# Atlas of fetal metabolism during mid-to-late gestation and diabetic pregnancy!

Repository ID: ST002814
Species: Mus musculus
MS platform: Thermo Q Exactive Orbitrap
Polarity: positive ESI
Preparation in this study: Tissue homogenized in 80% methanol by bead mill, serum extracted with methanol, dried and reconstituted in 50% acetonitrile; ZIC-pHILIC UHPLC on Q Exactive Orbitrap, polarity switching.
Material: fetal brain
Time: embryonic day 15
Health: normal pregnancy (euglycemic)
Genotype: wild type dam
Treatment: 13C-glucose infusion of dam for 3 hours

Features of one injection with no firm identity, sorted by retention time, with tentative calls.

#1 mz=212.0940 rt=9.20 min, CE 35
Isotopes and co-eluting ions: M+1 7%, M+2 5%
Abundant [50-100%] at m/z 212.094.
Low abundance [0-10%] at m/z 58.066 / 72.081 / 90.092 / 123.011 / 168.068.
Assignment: Composition C7H18NO4S+; not identified further. Likely class: Organic sulfonic acids and derivatives.
Peak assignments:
212.094 C7H18NO4S+ precursor
168.068 C5H14NO3S+
123.011 C3H7O3S+
90.092 C4H12NO+
72.081 C4H10N+
58.066 C3H8N+
Chance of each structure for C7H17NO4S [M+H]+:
C[N+](C)(CCO)CCCS(=O)(=O)[O-] 0.30
something else 0.70

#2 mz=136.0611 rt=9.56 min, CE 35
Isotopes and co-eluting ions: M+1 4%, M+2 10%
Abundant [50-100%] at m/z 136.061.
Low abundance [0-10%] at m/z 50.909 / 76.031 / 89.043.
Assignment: Best ion formula, uncertain: C5H6N5+.

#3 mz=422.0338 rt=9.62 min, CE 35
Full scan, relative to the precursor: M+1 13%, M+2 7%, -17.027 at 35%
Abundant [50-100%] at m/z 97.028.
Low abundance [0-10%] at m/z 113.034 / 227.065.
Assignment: Likely Uridine 5'-diphosphate, O=c1ccn(C2OC(COP(=O)(O)OP(=O)(O)O)C(O)C2O)c(=O)[nH]1 (C9H14N2O12P2, [M+NH4]+). Likely class: Pyrimidine nucleotides.
Peak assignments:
97.028 C5H5O2+
Chance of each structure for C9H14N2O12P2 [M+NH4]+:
Uridine 5'-diphosphate, O=c1ccn(C2OC(COP(=O)(O)OP(=O)(O)O)C(O)C2O)c(=O)[nH]1 0.88
something else 0.12

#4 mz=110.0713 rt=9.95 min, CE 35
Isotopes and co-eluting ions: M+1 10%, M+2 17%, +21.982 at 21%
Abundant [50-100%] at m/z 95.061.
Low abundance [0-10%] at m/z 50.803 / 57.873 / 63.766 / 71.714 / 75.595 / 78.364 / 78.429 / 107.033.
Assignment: Composition C5H8N3+; not identified further. May be an in-source fragment.

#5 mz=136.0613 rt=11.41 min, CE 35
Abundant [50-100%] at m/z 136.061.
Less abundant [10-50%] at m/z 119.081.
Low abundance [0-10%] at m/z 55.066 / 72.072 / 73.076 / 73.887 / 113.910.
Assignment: Best ion formula, uncertain: C5H6N5+. The spectrum may be mixed.

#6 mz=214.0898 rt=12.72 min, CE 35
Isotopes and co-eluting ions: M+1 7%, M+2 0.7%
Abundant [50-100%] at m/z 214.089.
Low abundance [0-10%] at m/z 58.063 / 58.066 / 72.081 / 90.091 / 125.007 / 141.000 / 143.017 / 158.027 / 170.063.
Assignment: Best ion formula, uncertain: C7H18NO4S+. The selected precursor is its M+2 isotope peak.

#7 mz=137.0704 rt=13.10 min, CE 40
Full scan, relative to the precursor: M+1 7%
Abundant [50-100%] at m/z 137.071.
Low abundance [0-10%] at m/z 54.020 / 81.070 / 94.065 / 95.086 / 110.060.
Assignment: C7H9N2O+; most likely C7H9N2O as [M]+. No structure assigned. Likely class: Pyridines and derivatives.
Peak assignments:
137.071 C7H9N2O+ precursor
110.060 C6H8NO+
94.065 C6H8N+
81.070 C6H9+
Chance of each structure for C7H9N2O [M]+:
1-Methylnicotinamide, C[n+]1cccc(C(N)=O)c1 0.44
something else 0.56

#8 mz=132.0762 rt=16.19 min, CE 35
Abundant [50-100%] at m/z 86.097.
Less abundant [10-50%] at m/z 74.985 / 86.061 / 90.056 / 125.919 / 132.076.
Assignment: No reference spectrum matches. No confident formula. Fragments with one fitting formula: 90.056 C3H8NO2+, 86.061 C4H8NO+. The spectrum may be mixed.

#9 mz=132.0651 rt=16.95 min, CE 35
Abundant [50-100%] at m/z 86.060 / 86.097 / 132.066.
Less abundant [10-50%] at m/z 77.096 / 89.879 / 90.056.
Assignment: C5H10NO3+; most likely C5H9NO3 as [M+H]+. No structure assigned. The spectrum may be mixed.

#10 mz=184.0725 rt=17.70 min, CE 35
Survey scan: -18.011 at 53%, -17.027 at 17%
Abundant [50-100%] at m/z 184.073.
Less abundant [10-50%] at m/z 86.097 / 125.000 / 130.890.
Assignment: Best ion formula, uncertain: C5H15NO4P+. Likely class: Organic phosphoric acids and derivatives.
Peak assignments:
184.073 C5H15NO4P+ precursor
125.000 C2H6O4P+
86.097 C5H12N+

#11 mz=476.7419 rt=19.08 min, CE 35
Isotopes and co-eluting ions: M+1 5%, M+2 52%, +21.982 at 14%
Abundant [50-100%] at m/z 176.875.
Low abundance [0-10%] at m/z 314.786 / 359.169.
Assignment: Likely inorganic or metal-containing ion.

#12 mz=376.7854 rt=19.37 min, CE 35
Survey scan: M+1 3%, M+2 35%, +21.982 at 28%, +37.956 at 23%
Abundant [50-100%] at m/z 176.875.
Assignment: Likely inorganic or metal-containing ion.

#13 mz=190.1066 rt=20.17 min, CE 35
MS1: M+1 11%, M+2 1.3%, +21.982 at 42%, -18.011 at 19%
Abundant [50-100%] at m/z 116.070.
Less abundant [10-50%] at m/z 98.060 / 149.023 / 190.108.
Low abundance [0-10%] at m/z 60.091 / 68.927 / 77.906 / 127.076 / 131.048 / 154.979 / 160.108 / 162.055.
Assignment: Composition C8H16NO4+; not identified further. Likely class: Carboxylic acids and derivatives. A better scan would help confirm this.
Peak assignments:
190.108 C8H16NO4+ precursor
127.076 C7H11O2+
116.070 C5H10NO2+
98.060 C5H8NO+

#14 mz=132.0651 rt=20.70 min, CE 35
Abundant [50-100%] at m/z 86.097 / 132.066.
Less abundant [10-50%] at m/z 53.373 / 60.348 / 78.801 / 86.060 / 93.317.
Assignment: C5H10NO3+; most likely C5H9NO3 as [M+H]+. No structure assigned. Much of the strong signal is not assigned to this ion. The spectrum may be mixed.

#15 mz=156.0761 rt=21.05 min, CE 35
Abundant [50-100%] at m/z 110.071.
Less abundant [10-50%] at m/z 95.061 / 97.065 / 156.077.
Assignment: C6H10N3O2+; most likely C6H9N3O2 as [M+H]+. No structure assigned. Likely class: Carboxylic acids and derivatives. The spectrum may be mixed.
Peak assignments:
156.077 C6H10N3O2+ precursor
110.071 C5H8N3+
95.061 C5H7N2+
Chance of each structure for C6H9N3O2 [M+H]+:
histidine, NC(Cc1c[nH]cn1)C(=O)O 0.32
3-Imidazolyl-alanine, NC(Cc1ncc[nH]1)C(=O)O 0.06
Cc1ncc(N)n1CC(=O)O (in silico) 0.03
something else 0.59
